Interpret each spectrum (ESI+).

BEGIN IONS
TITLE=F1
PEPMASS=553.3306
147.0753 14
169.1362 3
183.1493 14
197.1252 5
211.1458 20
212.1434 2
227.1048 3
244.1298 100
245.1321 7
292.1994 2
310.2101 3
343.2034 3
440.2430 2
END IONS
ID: [M+H]+ of C26H44N6O7; a weak lead is CC(C)CC(N)C(=O)N1CCCC1C(=O)NC(C(=O)N1CCCC1C(=O)NC(CCC(N)=O)C(=O)O)C(C)C or something close to it. Confidence 0.54. Eluted at 2.2 min.
Chance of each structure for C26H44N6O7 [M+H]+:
  CC(C)CC(N)C(=O)N1CCCC1C(=O)NC(C(=O)N1CCCC1C(=O)NC(CCC(N)=O)C(=O)O)C(C)C: 0.54
  CCC(C)C(N)C(=O)N1CCCC1C(=O)NC(C(=O)N1CCCC1C(=O)NC(CCC(N)=O)C(=O)O)C(C)C (in silico): 0.07
  not listed: 0.39
Assigned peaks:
  147.0753 C5H11N2O3+
  183.1493 C10H19N2O+
  197.1252 C5H17N4O4+
  244.1298 C10H18N3O4+

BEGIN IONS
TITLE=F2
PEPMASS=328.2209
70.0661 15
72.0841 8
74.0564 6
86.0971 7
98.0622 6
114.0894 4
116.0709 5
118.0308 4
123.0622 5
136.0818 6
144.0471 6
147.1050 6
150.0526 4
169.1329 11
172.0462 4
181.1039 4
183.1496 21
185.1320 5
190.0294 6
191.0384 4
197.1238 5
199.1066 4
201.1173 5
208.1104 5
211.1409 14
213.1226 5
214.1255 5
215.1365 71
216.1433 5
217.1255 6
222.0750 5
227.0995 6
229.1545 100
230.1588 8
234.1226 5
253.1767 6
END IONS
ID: Ion C16H30N3O4+, likely [M+H]+ of C16H29N3O4; structure open. Confidence 0.73. Eluted at 2.3 min.
Chance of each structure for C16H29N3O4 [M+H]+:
  Diprotin B, CC(C)CC(NC(=O)C1CCCN1C(=O)C(N)C(C)C)C(=O)O: 0.09
  CCC(C)C(NC(=O)C1CCCN1C(=O)C(N)C(C)C)C(=O)O: 0.05
  not listed: 0.86
Assigned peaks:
  70.0661 C4H8N+
  86.0971 C5H12N+
  116.0709 C5H10NO2+
  169.1329 C9H17N2O+
  183.1496 C10H19N2O+
  185.1320 C14H17+
  213.1226 C10H17N2O3+
  215.1365 C10H19N2O3+
  229.1545 C11H21N2O3+

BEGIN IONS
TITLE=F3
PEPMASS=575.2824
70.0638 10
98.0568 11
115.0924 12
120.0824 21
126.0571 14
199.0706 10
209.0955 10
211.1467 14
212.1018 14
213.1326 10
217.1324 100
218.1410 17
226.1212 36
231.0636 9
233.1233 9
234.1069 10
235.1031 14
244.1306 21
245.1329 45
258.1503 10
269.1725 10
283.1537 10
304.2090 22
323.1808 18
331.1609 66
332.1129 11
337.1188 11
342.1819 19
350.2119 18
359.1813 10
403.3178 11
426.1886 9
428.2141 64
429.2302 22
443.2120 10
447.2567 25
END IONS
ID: Tentative composition C27H39N6O8+. Confidence 0.52. Eluted at 2.3 min.
Chance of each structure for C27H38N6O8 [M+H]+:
  NC(=O)CCC(NC(=O)C1CCCN1C(=O)C1CCCN1C(=O)C(N)Cc1ccccc1)C(=O)NC(CO)C(=O)O: 0.32
  not listed: 0.68
Assigned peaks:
  70.0638 C4H8N+
  120.0824 C8H10N+
  209.0955 C15H13O+
  211.1467 C16H19+
  212.1018 C9H14N3O3+
  217.1324 C13H17N2O+
  233.1233 C8H17N4O4+
  234.1069 C8H16N3O5+
  235.1031 C7H15N4O5+
  258.1503 C16H20NO2+
  332.1129 C17H18NO6+
  350.2119 C23H28NO2+

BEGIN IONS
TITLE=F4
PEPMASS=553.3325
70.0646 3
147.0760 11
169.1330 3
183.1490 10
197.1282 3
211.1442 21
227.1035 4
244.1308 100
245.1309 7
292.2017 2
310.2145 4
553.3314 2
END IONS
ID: [M+H]+ of C26H44N6O7; a weak lead is CC(C)CC(N)C(=O)N1CCCC1C(=O)NC(C(=O)N1CCCC1C(=O)NC(CCC(N)=O)C(=O)O)C(C)C or something close to it. Confidence 0.54. Eluted at 2.3 min.
Chance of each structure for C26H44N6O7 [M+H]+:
  CC(C)CC(N)C(=O)N1CCCC1C(=O)NC(C(=O)N1CCCC1C(=O)NC(CCC(N)=O)C(=O)O)C(C)C: 0.54
  CCC(C)C(N)C(=O)N1CCCC1C(=O)NC(C(=O)N1CCCC1C(=O)NC(CCC(N)=O)C(=O)O)C(C)C (in silico): 0.07
  not listed: 0.39
Assigned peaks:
  147.0760 C5H11N2O3+
  183.1490 C10H19N2O+
  211.1442 C11H19N2O2+
  553.3314 C26H45N6O7+ precursor

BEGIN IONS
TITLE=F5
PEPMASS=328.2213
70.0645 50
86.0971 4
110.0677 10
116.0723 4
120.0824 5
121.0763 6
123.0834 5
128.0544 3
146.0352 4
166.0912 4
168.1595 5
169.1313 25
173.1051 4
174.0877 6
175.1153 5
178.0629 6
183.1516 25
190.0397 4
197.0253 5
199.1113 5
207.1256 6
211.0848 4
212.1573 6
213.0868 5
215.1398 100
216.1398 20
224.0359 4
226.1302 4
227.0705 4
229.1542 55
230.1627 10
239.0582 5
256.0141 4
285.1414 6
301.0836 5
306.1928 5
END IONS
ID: [M+H]+ of C16H29N3O4; a weak lead is CCC(C)C(NC(=O)C1CCCN1C(=O)C(N)C(C)C)C(=O)O or something close to it. Confidence 0.52. Eluted at 2.3 min.
Chance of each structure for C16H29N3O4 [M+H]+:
  Ile-Pro-Val, CCC(C)C(N)C(=O)N1CCCC1C(=O)NC(C(=O)O)C(C)C: 0.29
  Leu-Pro-Val, CC(C)CC(N)C(=O)N1CCCC1C(=O)NC(C(=O)O)C(C)C: 0.10
  CCC(C)C(NC(=O)C1CCCN1C(=O)C(N)C(C)C)C(=O)O: 0.03
  not listed: 0.58
Assigned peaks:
  70.0645 C4H8N+
  86.0971 C5H12N+
  116.0723 C5H10NO2+
  120.0824 C8H10N+
  121.0763 C7H9N2+
  174.0877 C6H12N3O3+
  199.1113 C14H15O+
  213.0868 C9H13N2O4+
  215.1398 C10H19N2O3+
  216.1398 C14H18NO+
  229.1542 C11H21N2O3+

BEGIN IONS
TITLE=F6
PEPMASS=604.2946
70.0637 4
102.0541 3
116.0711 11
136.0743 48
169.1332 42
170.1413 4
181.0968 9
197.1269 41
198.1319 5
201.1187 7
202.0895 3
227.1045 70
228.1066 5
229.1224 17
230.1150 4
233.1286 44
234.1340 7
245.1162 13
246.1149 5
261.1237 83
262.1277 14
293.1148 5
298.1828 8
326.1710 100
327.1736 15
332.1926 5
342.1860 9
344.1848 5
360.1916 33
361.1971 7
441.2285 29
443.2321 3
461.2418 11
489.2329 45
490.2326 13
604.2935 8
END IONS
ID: Likely beta-casochemotide-1, CC(C)C(NC(=O)C1CCCN1C(=O)C(N)Cc1ccc(O)cc1)C(=O)NC(CCC(=O)O)C(=O)N1CCCC1C(=O)O or a close isomer (C29H41N5O9, [M+H]+). Class: Polypeptides. Confidence 0.70. Eluted at 2.3 min.
Chance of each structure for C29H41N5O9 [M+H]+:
  beta-casochemotide-1, CC(C)C(NC(=O)C1CCCN1C(=O)C(N)Cc1ccc(O)cc1)C(=O)NC(CCC(=O)O)C(=O)N1CCCC1C(=O)O: 0.70
  not listed: 0.30
Assigned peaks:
  70.0637 C4H8N+
  116.0711 C5H10NO2+
  169.1332 C9H17N2O+
  181.0968 C9H13N2O2+
  229.1224 C15H17O2+
  233.1286 C13H17N2O2+
  245.1162 C15H17O3+
  261.1237 C14H17N2O3+
  326.1710 C15H24N3O5+
  332.1926 C13H26N5O5+
  342.1860 C12H28N3O8+
  489.2329 C24H33N4O7+
  604.2935 C29H42N5O9+ precursor

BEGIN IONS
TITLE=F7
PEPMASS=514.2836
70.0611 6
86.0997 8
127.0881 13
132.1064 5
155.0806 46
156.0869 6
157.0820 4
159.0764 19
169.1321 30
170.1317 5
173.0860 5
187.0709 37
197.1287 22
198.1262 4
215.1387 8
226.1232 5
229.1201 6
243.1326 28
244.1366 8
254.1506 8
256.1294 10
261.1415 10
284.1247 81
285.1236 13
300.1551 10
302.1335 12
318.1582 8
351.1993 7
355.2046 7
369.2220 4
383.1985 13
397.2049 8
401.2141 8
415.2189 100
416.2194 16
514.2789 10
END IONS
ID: Tentative composition C23H40N5O8+. A better scan would help confirm this. Confidence 0.69. Eluted at 2.3 min.
Assigned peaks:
  127.0881 C6H11N2O+
  155.0806 C7H11N2O2+
  159.0764 C6H11N2O3+
  187.0709 C7H11N2O4+
  197.1287 C10H17N2O2+
  215.1387 C10H19N2O3+
  226.1232 C15H16NO+
  254.1506 C12H20N3O3+
  256.1294 C11H18N3O4+
  284.1247 C12H18N3O5+
  300.1551 C13H22N3O5+
  369.2220 C15H33N2O8+
  383.1985 C22H27N2O4+
  397.2049 C18H29N4O6+
  415.2189 C18H31N4O7+

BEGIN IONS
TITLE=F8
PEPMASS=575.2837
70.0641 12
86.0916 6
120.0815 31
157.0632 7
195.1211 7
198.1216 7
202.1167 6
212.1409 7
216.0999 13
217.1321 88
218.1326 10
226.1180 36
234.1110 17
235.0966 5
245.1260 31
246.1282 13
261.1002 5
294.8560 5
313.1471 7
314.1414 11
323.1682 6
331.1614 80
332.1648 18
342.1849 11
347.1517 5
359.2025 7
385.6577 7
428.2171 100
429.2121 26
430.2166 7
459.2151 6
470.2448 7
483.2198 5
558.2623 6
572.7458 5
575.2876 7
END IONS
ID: Likely NC(=O)CCC(NC(=O)C1CCCN1C(=O)C1CCCN1C(=O)C(N)Cc1ccccc1)C(=O)NC(CO)C(=O)O or a close isomer (C27H38N6O8, [M+H]+). Class: Polypeptides. Confidence 0.74. Eluted at 2.3 min.
Chance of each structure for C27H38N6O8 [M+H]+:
  NC(=O)CCC(NC(=O)C1CCCN1C(=O)C1CCCN1C(=O)C(N)Cc1ccccc1)C(=O)NC(CO)C(=O)O: 0.74
  not listed: 0.26
Assigned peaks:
  70.0641 C4H8N+
  120.0815 C8H10N+
  226.1180 C10H16N3O3+
  558.2623 C27H36N5O8+
  575.2876 C27H39N6O8+ precursor

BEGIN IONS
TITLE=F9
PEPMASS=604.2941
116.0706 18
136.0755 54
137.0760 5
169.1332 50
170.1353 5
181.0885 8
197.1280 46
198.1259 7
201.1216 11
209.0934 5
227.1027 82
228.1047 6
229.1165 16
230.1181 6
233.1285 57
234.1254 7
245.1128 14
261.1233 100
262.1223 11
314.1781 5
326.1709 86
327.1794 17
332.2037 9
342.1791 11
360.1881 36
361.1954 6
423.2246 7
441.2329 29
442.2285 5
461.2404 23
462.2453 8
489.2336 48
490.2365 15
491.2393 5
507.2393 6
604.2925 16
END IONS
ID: Likely beta-casochemotide-1, CC(C)C(NC(=O)C1CCCN1C(=O)C(N)Cc1ccc(O)cc1)C(=O)NC(CCC(=O)O)C(=O)N1CCCC1C(=O)O or a close isomer (C29H41N5O9, [M+H]+). Class: Polypeptides. Confidence 0.73. Eluted at 2.4 min.
Chance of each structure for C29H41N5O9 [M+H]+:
  beta-casochemotide-1, CC(C)C(NC(=O)C1CCCN1C(=O)C(N)Cc1ccc(O)cc1)C(=O)NC(CCC(=O)O)C(=O)N1CCCC1C(=O)O: 0.73
  not listed: 0.27
Assigned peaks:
  116.0706 C5H10NO2+
  136.0755 C8H10NO+
  169.1332 C9H17N2O+
  197.1280 C10H17N2O2+
  209.0934 C10H13N2O3+
  227.1027 C10H15N2O4+
  233.1285 C13H17N2O2+
  245.1128 C10H17N2O5+
  261.1233 C14H17N2O3+
  262.1223 C18H16NO+
  326.1709 C15H24N3O5+
  489.2336 C24H33N4O7+
  604.2925 C29H42N5O9+ precursor

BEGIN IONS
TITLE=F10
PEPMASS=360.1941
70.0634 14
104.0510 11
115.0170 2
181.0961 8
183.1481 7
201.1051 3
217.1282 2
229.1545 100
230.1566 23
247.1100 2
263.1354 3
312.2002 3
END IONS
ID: Ion C16H30N3O4S+, likely [M+H]+ of C16H29N3O4S; structure open. Confidence 0.89. Eluted at 2.4 min.
Chance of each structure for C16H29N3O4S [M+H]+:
  Met-Pro-Ile, CCC(C)C(NC(=O)C1CCCN1C(=O)C(N)CCSC)C(=O)O: 0.26
  Met-Pro-Leu, CSCCC(N)C(=O)N1CCCC1C(=O)NC(CC(C)C)C(=O)O: 0.21
  not listed: 0.53
Assigned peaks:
  70.0634 C4H8N+
  181.0961 C9H13N2O2+
  183.1481 C10H19N2O+
  229.1545 C11H21N2O3+

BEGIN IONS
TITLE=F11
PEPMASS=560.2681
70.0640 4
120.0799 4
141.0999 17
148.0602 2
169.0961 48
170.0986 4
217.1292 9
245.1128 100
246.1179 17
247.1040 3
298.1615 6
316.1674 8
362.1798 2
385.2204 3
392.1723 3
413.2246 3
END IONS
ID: Likely CC(N)C(=O)N1CCCC1C(=O)NC(Cc1ccccc1)C(=O)N1CCCC1C(=O)NC(CCC(=O)O)C(=O)O or a close isomer (C27H37N5O8, [M+H]+). Class: Polypeptides. Confidence 0.75. Eluted at 2.4 min.
Chance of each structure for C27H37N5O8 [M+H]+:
  CC(N)C(=O)N1CCCC1C(=O)NC(Cc1ccccc1)C(=O)N1CCCC1C(=O)NC(CCC(=O)O)C(=O)O: 0.75
  not listed: 0.25
Assigned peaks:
  70.0640 C4H8N+
  120.0799 C8H10N+
  169.0961 C8H13N2O2+
  217.1292 C8H17N4O3+
  245.1128 C10H17N2O5+

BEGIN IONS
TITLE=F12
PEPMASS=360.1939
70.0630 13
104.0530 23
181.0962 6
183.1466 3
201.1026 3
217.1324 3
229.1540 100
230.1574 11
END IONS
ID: Ion C16H30N3O4S+, likely [M+H]+ of C16H29N3O4S; structure open. Confidence 0.90. Eluted at 2.4 min.
Chance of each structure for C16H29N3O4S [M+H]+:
  Met-Pro-Ile, CCC(C)C(NC(=O)C1CCCN1C(=O)C(N)CCSC)C(=O)O: 0.26
  Met-Pro-Leu, CSCCC(N)C(=O)N1CCCC1C(=O)NC(CC(C)C)C(=O)O: 0.21
  not listed: 0.53
Assigned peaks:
  104.0530 C4H10NS+
  181.0962 C9H13N2O2+
  229.1540 C11H21N2O3+

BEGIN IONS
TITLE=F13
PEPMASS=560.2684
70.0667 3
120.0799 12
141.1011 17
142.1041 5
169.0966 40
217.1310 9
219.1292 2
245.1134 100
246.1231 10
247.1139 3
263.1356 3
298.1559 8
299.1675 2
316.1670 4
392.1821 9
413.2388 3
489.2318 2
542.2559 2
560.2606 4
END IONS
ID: Likely CC(N)C(=O)N1CCCC1C(=O)NC(Cc1ccccc1)C(=O)N1CCCC1C(=O)NC(CCC(=O)O)C(=O)O or a close isomer (C27H37N5O8, [M+H]+). Confidence 0.75. Eluted at 2.5 min.
Chance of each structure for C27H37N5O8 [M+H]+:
  CC(N)C(=O)N1CCCC1C(=O)NC(Cc1ccccc1)C(=O)N1CCCC1C(=O)NC(CCC(=O)O)C(=O)O: 0.75
  not listed: 0.25
Assigned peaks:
  120.0799 C8H10N+
  141.1011 C7H13N2O+
  169.0966 C8H13N2O2+
  245.1134 C10H17N2O5+
  246.1231 C13H16N3O2+

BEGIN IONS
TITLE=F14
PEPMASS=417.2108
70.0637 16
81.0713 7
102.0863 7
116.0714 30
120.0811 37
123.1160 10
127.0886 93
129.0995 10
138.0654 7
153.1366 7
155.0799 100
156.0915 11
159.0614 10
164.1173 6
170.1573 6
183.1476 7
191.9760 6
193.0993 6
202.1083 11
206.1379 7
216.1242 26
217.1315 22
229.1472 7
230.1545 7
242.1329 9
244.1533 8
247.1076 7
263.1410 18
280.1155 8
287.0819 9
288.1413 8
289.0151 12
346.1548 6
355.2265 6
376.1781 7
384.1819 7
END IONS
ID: Tentative composition C21H29N4O5+. A better scan would help confirm this. Confidence 0.72. Eluted at 2.5 min.
Chance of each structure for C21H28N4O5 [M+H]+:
  NC(Cc1ccccc1)C(=O)N1CCCC1C(=O)NCC(=O)N1CCCC1C(=O)O: 0.13
  not listed: 0.87
Assigned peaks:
  70.0637 C4H8N+
  81.0713 C6H9+
  116.0714 C5H10NO2+
  120.0811 C8H10N+
  123.1160 C9H15+
  138.0654 C6H8N3O+
  155.0799 C7H11N2O2+
  164.1173 C9H14N3+
  183.1476 C10H19N2O+
  202.1083 C9H16NO4+
  206.1379 C9H20NO4+
  216.1242 C10H18NO4+
  229.1472 C13H17N4+
  230.1545 C15H20NO+
  244.1533 C12H22NO4+
  247.1076 C13H15N2O3+
  280.1155 C14H18NO5+
  288.1413 C20H18NO+
  346.1548 C21H20N3O2+

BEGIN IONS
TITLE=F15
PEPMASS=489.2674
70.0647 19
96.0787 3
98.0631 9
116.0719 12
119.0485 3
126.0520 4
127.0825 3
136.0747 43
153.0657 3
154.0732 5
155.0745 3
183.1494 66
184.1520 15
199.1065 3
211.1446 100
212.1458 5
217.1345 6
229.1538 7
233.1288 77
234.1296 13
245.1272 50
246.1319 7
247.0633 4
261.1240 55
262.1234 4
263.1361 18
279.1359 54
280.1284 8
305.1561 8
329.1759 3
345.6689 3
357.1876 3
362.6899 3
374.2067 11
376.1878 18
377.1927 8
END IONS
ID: [M+H]+ of C25H36N4O6; a weak lead is CC(C)CC(N)C(=O)N1CCCC1C(=O)NC(Cc1ccc(O)cc1)C(=O)N1CCCC1C(=O)O or something close to it. Class: Polypeptides. Confidence 0.52. Eluted at 2.5 min.
Chance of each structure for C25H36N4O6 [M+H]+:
  CC(C)CC(N)C(=O)N1CCCC1C(=O)NC(Cc1ccc(O)cc1)C(=O)N1CCCC1C(=O)O: 0.38
  CCC(C)C(N)C(=O)N1CCCC1C(=O)NC(Cc1ccc(O)cc1)C(=O)N1CCCC1C(=O)O (in silico): 0.06
  not listed: 0.56
Assigned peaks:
  70.0647 C4H8N+
  116.0719 C5H10NO2+
  136.0747 C8H10NO+
  183.1494 C10H19N2O+
  211.1446 C11H19N2O2+
  217.1345 C13H17N2O+
  229.1538 C11H21N2O3+
  233.1288 C13H17N2O2+
  261.1240 C14H17N2O3+
  262.1234 C18H16NO+
  280.1284 C13H18N3O4+
  374.2067 C20H28N3O4+

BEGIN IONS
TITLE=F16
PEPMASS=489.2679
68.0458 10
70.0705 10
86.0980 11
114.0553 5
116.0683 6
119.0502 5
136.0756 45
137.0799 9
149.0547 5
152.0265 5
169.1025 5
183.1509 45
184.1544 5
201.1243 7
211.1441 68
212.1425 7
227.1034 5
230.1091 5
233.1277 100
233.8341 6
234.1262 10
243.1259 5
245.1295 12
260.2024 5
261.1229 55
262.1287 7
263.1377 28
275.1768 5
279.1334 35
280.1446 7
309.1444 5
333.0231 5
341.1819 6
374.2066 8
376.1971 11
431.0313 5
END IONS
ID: [M+H]+ of C25H36N4O6; a weak lead is CC(C)CC(N)C(=O)N1CCCC1C(=O)NC(Cc1ccc(O)cc1)C(=O)N1CCCC1C(=O)O or something close to it. Class: Polypeptides. Confidence 0.52. Eluted at 2.6 min.
Chance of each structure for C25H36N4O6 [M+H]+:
  CC(C)CC(N)C(=O)N1CCCC1C(=O)NC(Cc1ccc(O)cc1)C(=O)N1CCCC1C(=O)O: 0.38
  CCC(C)C(N)C(=O)N1CCCC1C(=O)NC(Cc1ccc(O)cc1)C(=O)N1CCCC1C(=O)O (in silico): 0.06
  not listed: 0.56
Assigned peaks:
  86.0980 C5H12N+
  114.0553 C5H8NO2+
  119.0502 C8H7O+
  136.0756 C8H10NO+
  149.0547 C4H9N2O4+
  169.1025 C13H13+
  183.1509 C10H19N2O+
  201.1243 C9H17N2O3+
  211.1441 C11H19N2O2+
  212.1425 C15H18N+
  227.1034 C10H15N2O4+
  233.1277 C13H17N2O2+
  243.1259 C13H15N4O+
  260.2024 C17H26NO+
  261.1229 C14H17N2O3+
  279.1334 C14H19N2O4+
  280.1446 C17H18N3O+
  309.1444 C15H21N2O5+
  374.2066 C20H28N3O4+

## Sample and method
Source: Pseudomonas aeruginosa
Instrument: microTOF LC
Study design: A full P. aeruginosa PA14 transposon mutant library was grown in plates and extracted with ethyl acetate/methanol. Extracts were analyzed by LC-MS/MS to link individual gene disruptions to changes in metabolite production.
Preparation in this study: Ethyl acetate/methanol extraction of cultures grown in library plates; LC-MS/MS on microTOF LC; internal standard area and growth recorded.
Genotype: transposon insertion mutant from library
Extract: ethyl acetate/methanol
Strain: PA14
Dataset: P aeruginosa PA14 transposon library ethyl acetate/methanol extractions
